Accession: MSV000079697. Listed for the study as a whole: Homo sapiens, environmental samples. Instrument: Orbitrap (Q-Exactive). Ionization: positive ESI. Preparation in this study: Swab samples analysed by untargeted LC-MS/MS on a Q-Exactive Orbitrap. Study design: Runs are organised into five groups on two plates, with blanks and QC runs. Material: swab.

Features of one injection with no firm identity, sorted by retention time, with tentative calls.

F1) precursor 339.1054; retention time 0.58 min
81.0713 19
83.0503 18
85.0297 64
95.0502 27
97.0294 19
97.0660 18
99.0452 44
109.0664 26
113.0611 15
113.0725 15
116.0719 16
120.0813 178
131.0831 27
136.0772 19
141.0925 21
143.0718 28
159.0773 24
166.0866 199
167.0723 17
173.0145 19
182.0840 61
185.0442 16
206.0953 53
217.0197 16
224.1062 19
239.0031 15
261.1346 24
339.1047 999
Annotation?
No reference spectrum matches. Formula: undetermined. Fragments with one fitting formula: 166.0866 C9H12NO2+, 120.0813 C8H10N+. Often a marker: 120.0813 (phenylalanine immonium); isomers are possible.

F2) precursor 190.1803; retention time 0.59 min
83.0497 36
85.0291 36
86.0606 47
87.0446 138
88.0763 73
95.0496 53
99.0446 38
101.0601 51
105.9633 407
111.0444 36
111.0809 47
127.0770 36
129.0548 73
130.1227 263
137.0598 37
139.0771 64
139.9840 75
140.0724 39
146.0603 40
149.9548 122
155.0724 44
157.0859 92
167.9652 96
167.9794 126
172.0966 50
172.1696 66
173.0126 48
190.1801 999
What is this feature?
C10H24NO2+; most likely C10H23NO2 as [M+H]+. No structure assigned.

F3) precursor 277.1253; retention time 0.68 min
85.0295 35
95.0507 52
95.0867 17
97.0659 32
99.0452 29
109.0663 36
116.0717 27
123.0444 80 C7H7O2+
135.0814 16
141.0202 15
141.0919 15
147.0819 16
149.0233 450
163.0299 44
191.0608 15
195.1039 17
205.0187 16
205.0521 16
207.0567 30
207.1030 22
219.0537 77
233.0728 43
251.0823 16
259.0898 52
259.1150 999 C10H20NaO6+
260.1228 142
261.1238 31
277.1256 929 C10H22NaO7+ precursor
What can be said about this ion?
C10H22NaO7+; most likely C10H22O7 as [M+Na]+. No structure assigned. Estimated probability 0.73.

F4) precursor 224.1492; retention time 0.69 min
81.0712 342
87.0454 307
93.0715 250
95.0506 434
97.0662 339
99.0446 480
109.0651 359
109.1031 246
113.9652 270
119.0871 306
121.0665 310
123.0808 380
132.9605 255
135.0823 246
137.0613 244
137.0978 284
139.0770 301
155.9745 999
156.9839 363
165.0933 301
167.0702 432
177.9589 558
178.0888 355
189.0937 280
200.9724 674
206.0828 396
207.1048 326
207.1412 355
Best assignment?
Ion formula C9H22NO5+; adduct and structure open. This ion alone may not settle the call. Much of the strong signal is not assigned to this ion.

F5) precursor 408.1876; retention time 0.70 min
85.0296 19
167.0702 999 C9H11O3+
168.0737 107
181.0891 23
193.0861 54 C11H13O3+
211.0963 156 C11H15O4+
212.1024 22
229.1106 78
239.1490 40
284.2103 18
Best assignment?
[M+NH4]+ of C17H26O10; a weak lead is COc1cc(CC(O)CO)cc(OC)c1OC1OC(CO)C(O)C(O)C1O or something close to it. Estimated probability 0.53.
Ranked candidates for C17H26O10 [M+NH4]+: COc1cc(CC(O)CO)cc(OC)c1OC1OC(CO)C(O)C(O)C1O, p=53%; Todatriol glucoside, COc1cc(CC(O)COC2OC(CO)C(O)C(O)C2O)cc(O)c1OC, p=10%; COc1cc(CC(O)COC2OC(CO)C(O)C(O)C2O)cc(OC)c1O, p=6%; other, p=31%

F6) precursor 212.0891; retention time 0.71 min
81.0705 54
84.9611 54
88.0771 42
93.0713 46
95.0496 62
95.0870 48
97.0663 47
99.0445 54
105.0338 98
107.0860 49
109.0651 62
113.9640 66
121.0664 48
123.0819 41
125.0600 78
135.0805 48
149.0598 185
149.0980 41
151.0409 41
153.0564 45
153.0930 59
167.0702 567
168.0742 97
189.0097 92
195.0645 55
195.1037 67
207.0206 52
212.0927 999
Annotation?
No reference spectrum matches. Formula: undetermined. Fragments with one fitting formula: 99.0445 C5H7O2+, 81.0705 C6H9+.

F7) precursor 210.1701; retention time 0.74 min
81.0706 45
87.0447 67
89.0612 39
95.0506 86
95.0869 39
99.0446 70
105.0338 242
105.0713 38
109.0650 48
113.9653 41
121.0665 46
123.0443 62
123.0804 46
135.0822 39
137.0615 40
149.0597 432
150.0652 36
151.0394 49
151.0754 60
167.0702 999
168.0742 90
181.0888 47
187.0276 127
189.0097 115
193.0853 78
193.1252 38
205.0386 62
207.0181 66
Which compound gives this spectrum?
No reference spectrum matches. Formula: undetermined.

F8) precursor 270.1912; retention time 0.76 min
81.0713 42
87.0445 526 C4H7O2+
89.0611 46
95.0507 49
95.0868 40
97.0659 35
99.0452 22
103.0405 50
131.0721 62
133.1021 23
144.9602 38
167.0726 62
173.0143 22
175.0964 999 C8H15O4+
176.1026 96
193.1099 94
200.0161 61
201.0237 42
201.0445 21
201.9820 40
208.1472 21
213.0221 75
227.0029 36
229.0166 117
231.0311 200
239.0927 65
247.0269 175
249.0449 24
What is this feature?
C11H28NO6+; most likely C11H24O6 as [M+NH4]+. No structure assigned. A better scan would help confirm this. Estimated probability 0.74.
